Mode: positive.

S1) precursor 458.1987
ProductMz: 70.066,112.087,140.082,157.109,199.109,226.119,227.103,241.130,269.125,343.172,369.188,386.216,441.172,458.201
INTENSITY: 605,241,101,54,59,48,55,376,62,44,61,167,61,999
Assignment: Mass differences fit NH3 to 441.172. By mass alone: 157.109 C6H13N4O+, 140.082 C6H10N3O+, 112.087 C5H10N3+. No confident formula. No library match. RT = 301 s

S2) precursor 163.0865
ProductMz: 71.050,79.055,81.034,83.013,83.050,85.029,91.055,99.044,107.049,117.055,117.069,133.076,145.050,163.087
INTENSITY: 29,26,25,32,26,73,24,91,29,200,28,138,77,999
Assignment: Mass differences fit CH2O to 133.076. By mass alone: 133.076 C8H9N2+, 107.049 C7H7O+, 91.055 C7H7+, 83.050 C5H7O+, 81.034 C5H5O+, 79.055 C6H7+, 71.050 C4H7O+. No confident formula. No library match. RT = 264 s

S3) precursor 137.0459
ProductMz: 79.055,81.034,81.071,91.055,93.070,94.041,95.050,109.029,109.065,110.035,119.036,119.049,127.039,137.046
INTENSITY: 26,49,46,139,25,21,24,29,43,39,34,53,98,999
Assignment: Ion C5H5N4O+, likely [M+H]+ of C5H4N4O; structure open. RT = 253 s

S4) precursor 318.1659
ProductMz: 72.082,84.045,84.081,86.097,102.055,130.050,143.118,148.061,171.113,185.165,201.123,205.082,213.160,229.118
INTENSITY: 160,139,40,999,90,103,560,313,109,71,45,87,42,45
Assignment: [M+H]+ of C13H23N3O6; a weak lead is Leu-Gly-Glu, CC(C)CC(N)C(=O)NCC(=O)NC(CCC(=O)O)C(=O)O or something close to it. Class: Polypeptides. Confidence 0.51. RT = 237 s.
Fragment ions: m/z 213.160 C11H21N2O2+; m/z 205.082 C7H13N2O5+; m/z 201.123 C9H17N2O3+; m/z 185.165 C10H21N2O+; m/z 171.113 C8H15N2O2+; m/z 148.061 C5H10NO4+; m/z 143.118 C7H15N2O+; m/z 130.050 C5H8NO3+; m/z 102.055 C4H8NO2+; m/z 86.097 C5H12N+; m/z 84.045 C4H6NO+; m/z 72.082 C4H10N+

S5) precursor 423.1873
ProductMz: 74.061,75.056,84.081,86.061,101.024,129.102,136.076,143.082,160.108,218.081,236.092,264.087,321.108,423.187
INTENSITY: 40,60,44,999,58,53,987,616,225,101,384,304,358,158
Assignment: Ion C19H27N4O7+, likely [M+H]+ of C19H26N4O7; structure open. Confidence 0.77. RT = 276 s.
Fragment ions: m/z 423.187 C19H27N4O7+ precursor; m/z 321.108 C15H17N2O6+; m/z 264.087 C13H14NO5+; m/z 236.092 C12H14NO4+; m/z 218.081 C12H12NO3+; m/z 160.108 C6H14N3O2+; m/z 143.082 C6H11N2O2+; m/z 136.076 C8H10NO+; m/z 129.102 C6H13N2O+; m/z 101.024 C4H5O3+; m/z 86.061 C4H8NO+; m/z 84.081 C5H10N+; m/z 75.056 C2H7N2O+; m/z 74.061 C3H8NO+

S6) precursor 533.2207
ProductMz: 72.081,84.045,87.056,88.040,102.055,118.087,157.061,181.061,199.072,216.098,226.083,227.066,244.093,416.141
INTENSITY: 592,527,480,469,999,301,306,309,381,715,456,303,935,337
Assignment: By mass alone: 157.061 C6H9N2O3+, 118.087 C5H12NO2+, 102.055 C4H8NO2+, 88.040 C3H6NO2+, 87.056 C3H7N2O+, 84.045 C4H6NO+, 72.081 C4H10N+. Possible markers: 84.045 (glutamate or glutamine fragment). No confident formula. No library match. RT = 235 s

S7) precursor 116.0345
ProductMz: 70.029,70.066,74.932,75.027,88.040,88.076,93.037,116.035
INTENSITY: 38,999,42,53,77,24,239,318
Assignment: The ion is C4H6NO3+. Possibly formed in the source. Some main peaks are unassigned, so the spectrum may be mixed. RT = 316 s

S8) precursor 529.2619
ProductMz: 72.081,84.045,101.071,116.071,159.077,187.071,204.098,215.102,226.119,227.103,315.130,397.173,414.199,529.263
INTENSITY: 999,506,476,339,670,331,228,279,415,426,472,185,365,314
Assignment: By mass alone: 159.077 C6H11N2O3+, 116.071 C5H10NO2+, 101.071 C4H9N2O+, 84.045 C4H6NO+. Possible markers: 84.045 (glutamate or glutamine fragment). No confident formula. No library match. RT = 310 s

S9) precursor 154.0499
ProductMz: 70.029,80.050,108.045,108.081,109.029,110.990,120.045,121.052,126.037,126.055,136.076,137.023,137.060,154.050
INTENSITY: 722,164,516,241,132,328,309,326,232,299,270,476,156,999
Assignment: Ion C7H8NO3+, likely [M+H]+ of C7H7NO3; structure open. Confidence 0.86. RT = 242 s.
Fragment ions: m/z 154.050 C7H8NO3+ precursor; m/z 137.023 C7H5O3+; m/z 126.055 C6H8NO2+; m/z 109.029 C6H5O2+; m/z 108.045 C6H6NO+; m/z 80.050 C5H6N+; m/z 70.029 C3H4NO+
Ranked candidates for C7H7NO3 [M+H]+: 3-Hydroxyanthranilic acid, Nc1c(O)cccc1C(=O)O, p=10%; 3-amino-5-hydroxybenzoic acid, Nc1cc(O)cc(C(=O)O)c1, p=5%; 5-hydroxy-6-methylpyridine-3-carboxylic acid, Cc1ncc(C(=O)O)cc1O, p=3%; not listed, p=82%

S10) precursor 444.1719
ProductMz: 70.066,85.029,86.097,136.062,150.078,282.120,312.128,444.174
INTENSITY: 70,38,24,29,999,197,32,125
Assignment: Ion formula probably C17H26N5O9+. Class: Purine nucleosides. Confidence 0.68. RT = 294 s.
Fragment ions: m/z 444.174 C17H26N5O9+ precursor; m/z 150.078 C6H8N5+; m/z 70.066 C4H8N+

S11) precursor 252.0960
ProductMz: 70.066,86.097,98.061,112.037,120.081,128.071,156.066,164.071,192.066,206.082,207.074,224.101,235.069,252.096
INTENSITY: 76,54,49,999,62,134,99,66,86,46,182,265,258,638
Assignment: Mass differences fit NH3 to 235.069, CO to 224.101. By mass alone: 156.066 C7H10NO3+, 128.071 C6H10NO2+. Ranked ion formulas (unconfirmed): C9H15N3NaO4+ (73% of fragment height). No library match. RT = 287 s

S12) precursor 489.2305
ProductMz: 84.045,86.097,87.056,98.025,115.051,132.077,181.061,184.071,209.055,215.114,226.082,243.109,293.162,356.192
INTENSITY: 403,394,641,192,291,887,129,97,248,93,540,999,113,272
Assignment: Ion formula probably C19H33N6O9+. Another ion of the same compound would help confirm this. Confidence 0.60. RT = 254 s.
Fragment ions: m/z 356.192 C14H30NO9+; m/z 293.162 C14H21N4O3+; m/z 226.082 C9H12N3O4+; m/z 215.114 C8H15N4O3+; m/z 209.055 C9H9N2O4+; m/z 184.071 C7H10N3O3+; m/z 181.061 C8H9N2O3+; m/z 132.077 C4H10N3O2+; m/z 115.051 C4H7N2O2+; m/z 98.025 C4H4NO2+; m/z 87.056 C3H7N2O+; m/z 86.097 C5H12N+; m/z 84.045 C4H6NO+

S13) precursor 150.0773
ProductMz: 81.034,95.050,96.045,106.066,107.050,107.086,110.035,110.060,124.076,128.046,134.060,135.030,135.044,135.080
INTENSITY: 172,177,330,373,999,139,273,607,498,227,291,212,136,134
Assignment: Mass differences fit 3 H2O to 96.045. By mass alone: 110.060 C6H8NO+, 107.050 C7H7O+, 96.045 C5H6NO+, 95.050 C6H7O+. No confident formula. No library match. RT = 239 s

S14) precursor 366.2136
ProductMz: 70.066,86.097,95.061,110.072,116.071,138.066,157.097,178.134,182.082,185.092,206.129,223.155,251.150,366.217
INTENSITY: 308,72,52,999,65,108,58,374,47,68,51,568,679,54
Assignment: Ion C17H28N5O4+, likely [M+H]+ of C17H27N5O4; structure open. Class: Carboxylic acids and derivatives. Confidence 0.99. RT = 283 s.
Fragment ions: m/z 366.217 C17H28N5O4+ precursor; m/z 251.150 C12H19N4O2+; m/z 223.155 C11H19N4O+; m/z 206.129 C11H16N3O+; m/z 185.092 C8H13N2O3+; m/z 182.082 C9H12NO3+; m/z 178.134 C10H16N3+; m/z 157.097 C7H13N2O2+; m/z 138.066 C6H8N3O+; m/z 116.071 C5H10NO2+; m/z 110.072 C5H8N3+; m/z 95.061 C5H7N2+; m/z 86.097 C5H12N+; m/z 70.066 C4H8N+
Ranked candidates for C17H27N5O4 [M+H]+: CCC(C)C(NC(=O)C(N)Cc1cnc[nH]1)C(=O)N1CCCC1C(=O)O, p=17%; CC(C)CC(NC(=O)C(N)Cc1cnc[nH]1)C(=O)N1CCCC1C(=O)O, p=16%; not listed, p=67%

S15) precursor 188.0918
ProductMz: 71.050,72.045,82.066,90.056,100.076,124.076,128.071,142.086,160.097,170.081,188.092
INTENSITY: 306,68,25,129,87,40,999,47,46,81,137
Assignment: Ion C8H14NO4+, likely [M+H]+ of C8H13NO4; structure open. Confidence 0.75. RT = 278 s.
Fragment ions: m/z 188.092 C8H14NO4+ precursor; m/z 170.081 C8H12NO3+; m/z 160.097 C7H14NO3+; m/z 142.086 C7H12NO2+; m/z 128.071 C6H10NO2+; m/z 124.076 C7H10NO+; m/z 100.076 C5H10NO+; m/z 90.056 C3H8NO2+; m/z 72.045 C3H6NO+; m/z 71.050 C4H7O+

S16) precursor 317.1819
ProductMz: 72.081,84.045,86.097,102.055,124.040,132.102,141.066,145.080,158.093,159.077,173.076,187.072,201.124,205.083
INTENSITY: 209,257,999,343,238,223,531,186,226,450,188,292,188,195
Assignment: Ion C13H25N4O5+, likely [M+H]+ of C13H24N4O5; structure open. Confidence 0.89. RT = 294 s.
Fragment ions: m/z 205.083 C7H13N2O5+; m/z 201.124 C9H17N2O3+; m/z 187.072 C7H11N2O4+; m/z 159.077 C6H11N2O3+; m/z 158.093 C6H12N3O2+; m/z 141.066 C6H9N2O2+; m/z 132.102 C6H14NO2+; m/z 124.040 C6H6NO2+; m/z 102.055 C4H8NO2+; m/z 86.097 C5H12N+; m/z 84.045 C4H6NO+; m/z 72.081 C4H10N+

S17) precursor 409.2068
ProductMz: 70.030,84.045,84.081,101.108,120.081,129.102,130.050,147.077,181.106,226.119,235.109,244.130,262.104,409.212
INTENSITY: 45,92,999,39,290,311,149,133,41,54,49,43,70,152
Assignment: [M+H]+ of C19H28N4O6; a weak lead is Lys-Asp-Phe, NCCCCC(N)C(=O)NC(CC(=O)O)C(=O)NC(Cc1ccccc1)C(=O)O or something close to it. Confidence 0.52. RT = 262 s.
Fragment ions: m/z 409.212 C19H29N4O6+ precursor; m/z 262.104 C9H16N3O6+; m/z 244.130 C10H18N3O4+; m/z 235.109 C12H15N2O3+; m/z 226.119 C10H16N3O3+; m/z 147.077 C5H11N2O3+; m/z 130.050 C5H8NO3+; m/z 129.102 C6H13N2O+; m/z 120.081 C8H10N+; m/z 84.081 C5H10N+; m/z 84.045 C4H6NO+; m/z 70.030 C3H4NO+
Ranked candidates for C19H28N4O6 [M+H]+: Lys-Asp-Phe, NCCCCC(N)C(=O)NC(CC(=O)O)C(=O)NC(Cc1ccccc1)C(=O)O, p=30%; not listed, p=70%

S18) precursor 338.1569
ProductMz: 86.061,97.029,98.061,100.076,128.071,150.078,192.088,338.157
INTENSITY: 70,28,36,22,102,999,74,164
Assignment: Ion C13H20N7O4+, likely [M+H]+ of C13H19N7O4; structure open. Confidence 0.82. RT = 282 s.
Fragment ions: m/z 338.157 C13H20N7O4+ precursor; m/z 192.088 C8H10N5O+; m/z 150.078 C6H8N5+; m/z 128.071 C6H10NO2+; m/z 86.061 C4H8NO+

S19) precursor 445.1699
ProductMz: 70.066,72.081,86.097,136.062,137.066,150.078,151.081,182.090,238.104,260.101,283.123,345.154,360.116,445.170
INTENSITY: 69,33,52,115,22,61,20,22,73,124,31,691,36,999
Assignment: Ion C19H26N4NaO7+, likely [M+Na]+ of C19H26N4O7; structure open. Another ion of the same compound would help confirm this. Confidence 0.71. RT = 272 s.
Fragment ions: m/z 445.170 C19H26N4NaO7+ precursor; m/z 345.154 C15H22N4NaO4+; m/z 260.101 C11H15N3NaO3+; m/z 238.104 C7H16N3O6+; m/z 86.097 C5H12N+; m/z 72.081 C4H10N+; m/z 70.066 C4H8N+

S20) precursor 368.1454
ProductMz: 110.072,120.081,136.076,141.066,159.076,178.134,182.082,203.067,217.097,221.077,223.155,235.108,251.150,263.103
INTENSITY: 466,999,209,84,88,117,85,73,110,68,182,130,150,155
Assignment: [M+H]+ of C16H21N3O7; probably Phe-Asp-Ser, NC(Cc1ccccc1)C(=O)NC(CC(=O)O)C(=O)NC(CO)C(=O)O or a near isomer. Confidence 0.72. RT = 252 s.
Fragment ions: m/z 263.103 C13H15N2O4+; m/z 235.108 C12H15N2O3+; m/z 221.077 C7H13N2O6+; m/z 217.097 C12H13N2O2+; m/z 203.067 C7H11N2O5+; m/z 182.082 C9H12NO3+; m/z 178.134 C10H16N3+; m/z 159.076 C6H11N2O3+; m/z 141.066 C6H9N2O2+; m/z 136.076 C8H10NO+; m/z 120.081 C8H10N+; m/z 110.072 C5H8N3+
Ranked candidates for C16H21N3O7 [M+H]+: Phe-Asp-Ser, NC(Cc1ccccc1)C(=O)NC(CC(=O)O)C(=O)NC(CO)C(=O)O, p=72%; not listed, p=28%

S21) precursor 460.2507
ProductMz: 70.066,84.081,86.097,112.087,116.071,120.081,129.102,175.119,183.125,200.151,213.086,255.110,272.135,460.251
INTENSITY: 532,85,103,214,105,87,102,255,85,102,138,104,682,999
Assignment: By mass alone: 129.102 C6H13N2O+, 120.081 C8H10N+, 116.071 C5H10NO2+, 112.087 C5H10N3+, 86.097 C5H12N+, 84.081 C5H10N+. Possible markers: 86.097 (leucine or isoleucine immonium). No confident formula. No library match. RT = 227 s

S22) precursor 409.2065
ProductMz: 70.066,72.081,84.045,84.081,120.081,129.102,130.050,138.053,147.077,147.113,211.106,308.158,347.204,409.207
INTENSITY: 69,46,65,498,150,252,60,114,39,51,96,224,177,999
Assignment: By mass alone: 147.113 C6H15N2O2+, 130.050 C5H8NO3+, 129.102 C6H13N2O+, 120.081 C8H10N+, 84.081 C5H10N+, 72.081 C4H10N+, 70.066 C4H8N+. Possible markers: 120.081 (phenylalanine immonium), 84.081 (lysine or pipecolate immonium). No confident formula. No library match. RT = 307 s

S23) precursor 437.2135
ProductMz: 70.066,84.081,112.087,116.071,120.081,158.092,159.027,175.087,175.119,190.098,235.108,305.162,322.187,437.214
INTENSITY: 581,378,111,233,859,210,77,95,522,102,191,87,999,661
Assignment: [M+H]+ of C19H28N6O6; a weak lead is Asp-Phe-Arg, NC(N)=NCCCC(NC(=O)C(Cc1ccccc1)NC(=O)C(N)CC(=O)O)C(=O)O or something close to it. Confidence 0.69. RT = 258 s.
Fragment ions: m/z 437.214 C19H29N6O6+ precursor; m/z 322.187 C15H24N5O3+; m/z 305.162 C15H21N4O3+; m/z 235.108 C12H15N2O3+; m/z 190.098 C10H12N3O+; m/z 175.119 C6H15N4O2+; m/z 175.087 C10H11N2O+; m/z 158.092 C6H12N3O2+; m/z 120.081 C8H10N+; m/z 116.071 C5H10NO2+; m/z 112.087 C5H10N3+; m/z 84.081 C5H10N+; m/z 70.066 C4H8N+
Ranked candidates for C19H28N6O6 [M+H]+: Asp-Phe-Arg, NC(N)=NCCCC(NC(=O)C(Cc1ccccc1)NC(=O)C(N)CC(=O)O)C(=O)O, p=69%; not listed, p=31%

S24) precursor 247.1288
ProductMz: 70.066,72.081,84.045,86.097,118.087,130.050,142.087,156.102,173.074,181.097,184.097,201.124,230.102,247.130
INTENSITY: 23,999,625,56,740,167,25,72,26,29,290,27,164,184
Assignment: [M+H]+ of C10H18N2O5; best candidate, uncertain: gamma-glutamylvaline, CC(C)C(NC(=O)CCC(N)C(=O)O)C(=O)O. Confidence 0.62. RT = 239 s.
Fragment ions: m/z 247.130 C10H19N2O5+ precursor; m/z 230.102 C10H16NO5+; m/z 184.097 C9H14NO3+; m/z 156.102 C8H14NO2+; m/z 130.050 C5H8NO3+; m/z 118.087 C5H12NO2+; m/z 86.097 C5H12N+; m/z 84.045 C4H6NO+; m/z 72.081 C4H10N+
Ranked candidates for C10H18N2O5 [M+H]+: gamma-glutamylvaline, CC(C)C(NC(=O)CCC(N)C(=O)O)C(=O)O, p=62%; 2-amino-5-[[(1S)-1-carboxybutyl]amino]-5-oxopentanoic acid, CCCC(NC(=O)CCC(N)C(=O)O)C(=O)O, p=4%; not listed, p=34%

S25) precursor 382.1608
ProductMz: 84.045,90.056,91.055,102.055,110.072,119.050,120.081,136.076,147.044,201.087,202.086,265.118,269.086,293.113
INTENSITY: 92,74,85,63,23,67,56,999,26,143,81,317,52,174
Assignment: [M+H]+ of C17H23N3O7; a weak lead is Tyr-Glu-Ala, CC(NC(=O)C(CCC(=O)O)NC(=O)C(N)Cc1ccc(O)cc1)C(=O)O or something close to it. Confidence 0.52. RT = 279 s.
Fragment ions: m/z 293.113 C14H17N2O5+; m/z 265.118 C13H17N2O4+; m/z 201.087 C8H13N2O4+; m/z 136.076 C8H10NO+; m/z 120.081 C8H10N+; m/z 119.050 C8H7O+; m/z 102.055 C4H8NO2+; m/z 91.055 C7H7+; m/z 90.056 C3H8NO2+; m/z 84.045 C4H6NO+
Ranked candidates for C17H23N3O7 [M+H]+: Tyr-Glu-Ala, CC(NC(=O)C(CCC(=O)O)NC(=O)C(N)Cc1ccc(O)cc1)C(=O)O, p=52%; not listed, p=48%

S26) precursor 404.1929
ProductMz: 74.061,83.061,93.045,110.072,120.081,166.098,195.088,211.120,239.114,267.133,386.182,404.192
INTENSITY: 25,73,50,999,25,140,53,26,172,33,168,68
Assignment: [M+H]+ of C19H25N5O5; probably CC(O)C(NC(=O)C(N)Cc1cnc[nH]1)C(=O)NC(Cc1ccccc1)C(=O)O or a near isomer. Class: Polypeptides. Confidence 0.72. RT = 252 s.
Fragment ions: m/z 404.192 C19H26N5O5+ precursor; m/z 386.182 C19H24N5O4+; m/z 239.114 C10H15N4O3+; m/z 195.088 C8H11N4O2+; m/z 166.098 C8H12N3O+; m/z 110.072 C5H8N3+; m/z 93.045 C5H5N2+; m/z 83.061 C4H7N2+
Ranked candidates for C19H25N5O5 [M+H]+: CC(O)C(NC(=O)C(N)Cc1cnc[nH]1)C(=O)NC(Cc1ccccc1)C(=O)O, p=72%; not listed, p=28%

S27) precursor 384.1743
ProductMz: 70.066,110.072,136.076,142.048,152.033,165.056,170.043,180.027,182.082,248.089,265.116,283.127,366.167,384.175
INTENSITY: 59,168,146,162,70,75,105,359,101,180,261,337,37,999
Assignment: Ion C15H27N3NaO7+, likely [M+Na]+ of C15H27N3O7; structure open. Confidence 0.70. RT = 272 s.
Fragment ions: m/z 384.175 C15H27N3NaO7+ precursor; m/z 283.127 C11H20N2NaO5+; m/z 265.116 C11H18N2NaO4+; m/z 182.082 C9H12NO3+; m/z 180.027 C6H7NNaO4+; m/z 170.043 C5H9NNaO4+; m/z 165.056 C9H9O3+; m/z 152.033 C5H7NNaO3+; m/z 142.048 C4H9NNaO3+; m/z 136.076 C8H10NO+; m/z 110.072 C5H8N3+; m/z 70.066 C4H8N+

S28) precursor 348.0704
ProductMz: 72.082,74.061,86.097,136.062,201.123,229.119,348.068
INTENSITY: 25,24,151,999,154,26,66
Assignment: [M+H]+ of C10H14N5O7P; probably 3'-AMP, Nc1ncnc2c1ncn2C1OC(CO)C(OP(=O)(O)O)C1O or a near isomer. Class: Purine nucleotides. Confidence 0.73. RT = 317 s.
Fragment ions: m/z 348.068 C10H15N5O7P+ precursor; m/z 136.062 C5H6N5+; m/z 86.097 C5H12N+
Ranked candidates for C10H14N5O7P [M+H]+: 2'-Adenylic acid, Nc1ncnc2c1ncn2C1OC(CO)C(O)C1OP(=O)(O)O, p=30%; 3'-AMP, Nc1ncnc2c1ncn2C1OC(CO)C(OP(=O)(O)O)C1O, p=10%; Nc1ncnc2c1ncn2C1OC(CO)C(O)(P(=O)(O)O)C1O, p=6%; Nc1ncnc2c1ncn2C1OC(CO)C2OP(O)(O)(O)OC21, p=5%; Nc1ncnc2c1ncn2C1(P(=O)(O)O)OC(CO)C(O)C1O, p=4%; not listed, p=45%

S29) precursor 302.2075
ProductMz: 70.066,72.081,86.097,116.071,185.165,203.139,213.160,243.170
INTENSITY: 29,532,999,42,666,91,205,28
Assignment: [M+H]+ of C14H27N3O4; a weak lead is Ile-Val-Ala, CCC(C)C(N)C(=O)NC(C(=O)NC(C)C(=O)O)C(C)C or something close to it. Class: Polypeptides. Confidence 0.51. RT = 312 s.
Fragment ions: m/z 213.160 C11H21N2O2+; m/z 203.139 C9H19N2O3+; m/z 185.165 C10H21N2O+; m/z 116.071 C5H10NO2+; m/z 86.097 C5H12N+; m/z 72.081 C4H10N+
Ranked candidates for C14H27N3O4 [M+H]+: Ile-Val-Ala, CCC(C)C(N)C(=O)NC(C(=O)NC(C)C(=O)O)C(C)C, p=14%; Val-Ile-Ala, CCC(C)C(NC(=O)C(N)C(C)C)C(=O)NC(C)C(=O)O, p=4%; Leu-Val-Ala, CC(C)CC(N)C(=O)NC(C(=O)NC(C)C(=O)O)C(C)C, p=3%; not listed, p=79%

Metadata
Organism: Streptomyces clavuligerus
Instrument: Q Exactive
Genotype: wild type
Medium: SY
Extract: PBS
Data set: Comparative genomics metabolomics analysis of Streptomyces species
